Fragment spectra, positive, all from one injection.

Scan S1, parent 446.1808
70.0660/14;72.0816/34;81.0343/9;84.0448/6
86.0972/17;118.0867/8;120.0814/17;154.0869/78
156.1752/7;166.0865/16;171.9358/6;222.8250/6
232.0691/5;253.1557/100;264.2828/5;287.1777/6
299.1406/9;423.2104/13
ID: By mass alone: 156.1752 C10H22N+, 154.0869 C8H12NO2+, 120.0814 C8H10N+, 118.0867 C5H12NO2+, 86.0972 C5H12N+, 84.0448 C4H6NO+, 81.0343 C5H5O+, 72.0816 C4H10N+, 70.0660 C4H8N+. RT = 9.9 min

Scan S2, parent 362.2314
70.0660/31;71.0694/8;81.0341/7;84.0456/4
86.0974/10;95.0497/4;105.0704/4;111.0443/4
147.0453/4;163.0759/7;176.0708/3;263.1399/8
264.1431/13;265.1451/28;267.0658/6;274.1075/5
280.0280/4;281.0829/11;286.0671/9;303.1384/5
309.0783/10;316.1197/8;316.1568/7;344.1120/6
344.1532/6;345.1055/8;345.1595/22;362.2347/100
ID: By mass alone: 111.0443 C6H7O2+, 105.0704 C8H9+, 95.0497 C6H7O+, 86.0974 C5H12N+, 81.0341 C5H5O+, 70.0660 C4H8N+. RT = 9.9 min

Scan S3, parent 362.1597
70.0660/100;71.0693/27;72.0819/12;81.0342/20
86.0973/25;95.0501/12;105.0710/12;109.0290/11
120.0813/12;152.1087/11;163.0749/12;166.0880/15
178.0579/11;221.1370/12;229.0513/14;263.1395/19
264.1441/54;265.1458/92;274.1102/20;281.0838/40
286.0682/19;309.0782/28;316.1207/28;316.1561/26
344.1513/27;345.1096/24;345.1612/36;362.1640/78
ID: Tentative composition C19H24NO6+. RT = 9.9 min

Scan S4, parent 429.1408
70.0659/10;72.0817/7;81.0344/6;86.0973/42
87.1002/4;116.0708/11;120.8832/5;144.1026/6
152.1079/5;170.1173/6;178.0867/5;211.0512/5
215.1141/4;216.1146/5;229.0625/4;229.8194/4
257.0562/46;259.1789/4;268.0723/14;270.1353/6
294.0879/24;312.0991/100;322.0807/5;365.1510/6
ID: By mass alone: 144.1026 C7H14NO2+, 116.0708 C5H10NO2+, 86.0973 C5H12N+, 81.0344 C5H5O+, 72.0817 C4H10N+, 70.0659 C4H8N+. Formula candidates: C20H21N4O7+ (87% of fragment height). RT = 9.9 min

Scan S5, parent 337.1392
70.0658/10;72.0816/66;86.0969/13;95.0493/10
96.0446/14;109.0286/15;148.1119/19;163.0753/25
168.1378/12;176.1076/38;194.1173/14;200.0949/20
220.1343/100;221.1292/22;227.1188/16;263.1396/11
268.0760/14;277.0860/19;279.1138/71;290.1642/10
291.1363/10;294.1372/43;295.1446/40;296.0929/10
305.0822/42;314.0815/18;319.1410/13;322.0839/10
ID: Precursor loses C2H2O3 to 263.1396. By mass alone: 109.0286 C6H5O2+, 96.0446 C5H6NO+, 95.0493 C6H7O+, 86.0969 C5H12N+, 72.0816 C4H10N+, 70.0658 C4H8N+. RT = 10.0 min

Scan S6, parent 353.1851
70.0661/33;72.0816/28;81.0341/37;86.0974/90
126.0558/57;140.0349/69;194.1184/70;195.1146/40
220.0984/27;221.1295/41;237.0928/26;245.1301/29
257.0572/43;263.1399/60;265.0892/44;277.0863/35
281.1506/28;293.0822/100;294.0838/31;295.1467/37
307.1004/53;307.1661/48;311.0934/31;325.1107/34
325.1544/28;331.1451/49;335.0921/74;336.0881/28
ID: Precursor loses C2H4 to 325.1544. By mass alone: 140.0349 C6H6NO3+, 126.0558 C6H8NO2+, 86.0974 C5H12N+, 81.0341 C5H5O+, 72.0816 C4H10N+, 70.0661 C4H8N+. RT = 10.0 min

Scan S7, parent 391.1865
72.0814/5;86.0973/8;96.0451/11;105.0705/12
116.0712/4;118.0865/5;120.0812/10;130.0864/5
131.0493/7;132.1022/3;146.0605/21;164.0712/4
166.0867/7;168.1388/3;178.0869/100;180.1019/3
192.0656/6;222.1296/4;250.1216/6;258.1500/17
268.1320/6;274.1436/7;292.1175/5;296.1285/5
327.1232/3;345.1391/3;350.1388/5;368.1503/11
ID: By mass alone: 120.0812 C8H10N+, 118.0865 C5H12NO2+, 105.0705 C8H9+, 96.0451 C5H6NO+, 86.0973 C5H12N+. Formula candidates: C20H27N2O6+ (80% of fragment height). RT = 10.0 min

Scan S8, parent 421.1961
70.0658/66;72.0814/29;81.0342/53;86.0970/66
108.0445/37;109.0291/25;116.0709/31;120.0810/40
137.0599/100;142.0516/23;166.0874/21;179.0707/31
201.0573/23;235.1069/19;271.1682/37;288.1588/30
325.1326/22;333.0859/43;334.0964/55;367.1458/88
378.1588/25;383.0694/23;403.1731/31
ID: By mass alone: 166.0874 C9H12NO2+, 120.0810 C8H10N+, 116.0709 C5H10NO2+, 109.0291 C6H5O2+, 86.0970 C5H12N+, 81.0342 C5H5O+, 72.0814 C4H10N+, 70.0658 C4H8N+. RT = 10.0 min

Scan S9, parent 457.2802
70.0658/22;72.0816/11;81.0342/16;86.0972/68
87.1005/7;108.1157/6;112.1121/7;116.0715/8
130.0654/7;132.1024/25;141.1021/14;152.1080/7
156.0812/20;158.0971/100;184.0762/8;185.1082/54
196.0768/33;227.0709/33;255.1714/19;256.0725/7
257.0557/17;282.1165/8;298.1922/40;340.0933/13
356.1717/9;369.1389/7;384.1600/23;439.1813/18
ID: By mass alone: 158.0971 C11H12N+, 156.0812 C11H10N+, 152.1080 C9H14NO+, 132.1024 C6H14NO2+, 130.0654 C9H8N+, 116.0715 C5H10NO2+, 112.1121 C7H14N+, 86.0972 C5H12N+, 81.0342 C5H5O+, 72.0816 C4H10N+, 70.0658 C4H8N+. Formula candidates: C25H37N4O4+ (73% of fragment height). RT = 10.1 min

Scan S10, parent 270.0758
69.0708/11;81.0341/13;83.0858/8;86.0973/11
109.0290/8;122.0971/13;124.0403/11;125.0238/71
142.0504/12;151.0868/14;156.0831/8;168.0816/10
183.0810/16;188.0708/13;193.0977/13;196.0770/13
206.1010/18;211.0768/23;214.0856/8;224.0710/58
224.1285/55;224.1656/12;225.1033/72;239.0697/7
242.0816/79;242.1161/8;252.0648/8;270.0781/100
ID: Likely formula C15H11NO4 ([M+H]+, ion C15H12NO4+). Confidence 0.77. RT = 10.1 min.
Fragment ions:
- 81.0341 C5H5O+
- 109.0290 C6H5O2+
- 124.0403 C6H6NO2+
- 125.0238 C6H5O3+
- 168.0816 C12H10N+
- 183.0810 C13H11O+ (loss of C2HNO3)
- 188.0708 C11H10NO2+ (loss of C4H2O2)
- 196.0770 C13H10NO+ (loss of C2H2O3)
- 211.0768 C14H11O2+ (loss of CHNO2)
- 224.0710 C14H10NO2+ (loss of CH2O2)
- 242.0816 C14H12NO3+ (loss of CO)
- 270.0781 C15H12NO4+ (precursor)
Ranked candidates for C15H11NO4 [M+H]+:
- 5-[(3-formylindol-1-yl)methyl]furan-2-carboxylic acid, O=Cc1cn(Cc2ccc(C(=O)O)o2)c2ccccc12: 20%
- Cn1cc(C2=C(O)C(=O)C=C(O)C2=O)c2ccccc21: 9%
- Cc1cccc2[nH]cc(C3=C(O)C(=O)C=C(O)C3=O)c12: 6%
- something else: 65%

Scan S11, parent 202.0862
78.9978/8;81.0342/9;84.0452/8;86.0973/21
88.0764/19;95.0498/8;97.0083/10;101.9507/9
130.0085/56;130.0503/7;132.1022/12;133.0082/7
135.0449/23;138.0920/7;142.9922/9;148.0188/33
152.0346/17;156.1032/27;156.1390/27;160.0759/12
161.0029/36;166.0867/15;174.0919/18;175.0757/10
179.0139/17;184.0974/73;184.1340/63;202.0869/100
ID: Tentative composition C12H12NO2+. Possibly formed in the source. RT = 10.1 min

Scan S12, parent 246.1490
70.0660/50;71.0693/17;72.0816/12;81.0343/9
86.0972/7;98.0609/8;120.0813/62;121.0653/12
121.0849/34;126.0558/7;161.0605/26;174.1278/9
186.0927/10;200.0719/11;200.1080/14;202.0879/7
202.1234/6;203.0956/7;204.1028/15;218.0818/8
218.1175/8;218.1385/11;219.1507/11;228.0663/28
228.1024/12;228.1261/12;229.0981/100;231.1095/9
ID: Tentative composition C15H20NO2+. RT = 10.1 min

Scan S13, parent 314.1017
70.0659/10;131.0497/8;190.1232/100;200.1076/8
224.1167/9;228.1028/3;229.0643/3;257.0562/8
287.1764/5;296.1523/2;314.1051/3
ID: Tentative composition C17H16NO5+. Another ion of the same compound would help confirm this. RT = 10.1 min

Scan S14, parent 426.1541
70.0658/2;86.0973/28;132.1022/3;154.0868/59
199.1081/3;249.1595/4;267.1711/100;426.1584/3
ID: By mass alone: 154.0868 C8H12NO2+, 86.0973 C5H12N+. RT = 10.2 min

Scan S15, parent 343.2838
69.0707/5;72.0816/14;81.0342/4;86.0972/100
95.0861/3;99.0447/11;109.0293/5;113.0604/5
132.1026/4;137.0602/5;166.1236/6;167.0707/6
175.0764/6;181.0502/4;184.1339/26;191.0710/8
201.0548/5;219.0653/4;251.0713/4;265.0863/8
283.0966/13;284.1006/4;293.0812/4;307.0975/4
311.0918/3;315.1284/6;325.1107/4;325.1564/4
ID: By mass alone: 113.0604 C6H9O2+, 99.0447 C5H7O2+, 86.0972 C5H12N+, 72.0816 C4H10N+. RT = 10.2 min

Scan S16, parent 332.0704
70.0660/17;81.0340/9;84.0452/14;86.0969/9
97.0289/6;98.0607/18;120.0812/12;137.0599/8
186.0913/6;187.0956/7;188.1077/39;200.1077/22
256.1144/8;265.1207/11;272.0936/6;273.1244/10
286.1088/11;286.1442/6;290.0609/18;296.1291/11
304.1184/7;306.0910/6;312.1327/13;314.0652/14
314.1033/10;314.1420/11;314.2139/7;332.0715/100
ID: Precursor loses C2H2O to 290.0609. By mass alone: 120.0812 C8H10N+, 98.0607 C5H8NO+, 97.0289 C5H5O2+, 86.0969 C5H12N+, 84.0452 C4H6NO+, 81.0340 C5H5O+, 70.0660 C4H8N+. Formula candidates: C15H14N3O4S+ (55% of fragment height). RT = 10.2 min

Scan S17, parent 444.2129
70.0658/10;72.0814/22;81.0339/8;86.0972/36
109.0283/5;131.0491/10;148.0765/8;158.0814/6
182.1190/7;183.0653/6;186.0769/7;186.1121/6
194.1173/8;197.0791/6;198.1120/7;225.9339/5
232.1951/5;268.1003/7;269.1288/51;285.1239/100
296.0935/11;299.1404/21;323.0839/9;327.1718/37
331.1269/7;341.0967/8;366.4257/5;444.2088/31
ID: Tentative composition C23H30N3O6+. Confidence 0.57. RT = 10.2 min.
Fragment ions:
- 70.0658 C4H8N+
- 72.0814 C4H10N+
- 81.0339 C5H5O+
- 86.0972 C5H12N+
- 109.0283 C6H5O2+
- 131.0491 C9H7O+
- 148.0765 C9H10NO+
- 158.0814 C7H12NO3+
- 182.1190 C10H16NO2+
- 183.0653 C9H11O4+
- 186.0769 C8H12NO4+
- 269.1288 C16H17N2O2+
- 285.1239 C16H17N2O3+
- 296.0935 C17H14NO4+
- 299.1404 C17H19N2O3+
- 327.1718 C19H23N2O3+

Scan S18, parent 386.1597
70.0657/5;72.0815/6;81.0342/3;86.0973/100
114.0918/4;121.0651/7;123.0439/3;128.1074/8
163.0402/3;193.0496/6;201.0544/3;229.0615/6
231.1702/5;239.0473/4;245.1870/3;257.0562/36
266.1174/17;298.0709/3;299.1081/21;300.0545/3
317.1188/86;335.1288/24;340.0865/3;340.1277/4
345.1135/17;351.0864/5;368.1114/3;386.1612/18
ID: By mass alone: 128.1074 C7H14NO+, 121.0651 C8H9O+, 86.0973 C5H12N+, 72.0815 C4H10N+. RT = 10.2 min

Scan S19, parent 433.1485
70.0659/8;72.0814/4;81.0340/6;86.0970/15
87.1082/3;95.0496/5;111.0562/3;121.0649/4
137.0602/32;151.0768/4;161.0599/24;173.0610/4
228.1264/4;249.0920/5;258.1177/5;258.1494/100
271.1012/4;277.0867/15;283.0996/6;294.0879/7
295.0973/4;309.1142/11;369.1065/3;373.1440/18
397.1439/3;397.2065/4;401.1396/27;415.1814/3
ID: By mass alone: 86.0970 C5H12N+, 81.0340 C5H5O+, 70.0659 C4H8N+. RT = 10.2 min

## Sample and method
Source given for the study: cereal vinegar sediment (food)
Instrument: Q Exactive HF-X
Method: positive mode, HSS T3, Q Exactive HF-X
Extract: 80% methanol
Material: cereal vinegar sediment
Project: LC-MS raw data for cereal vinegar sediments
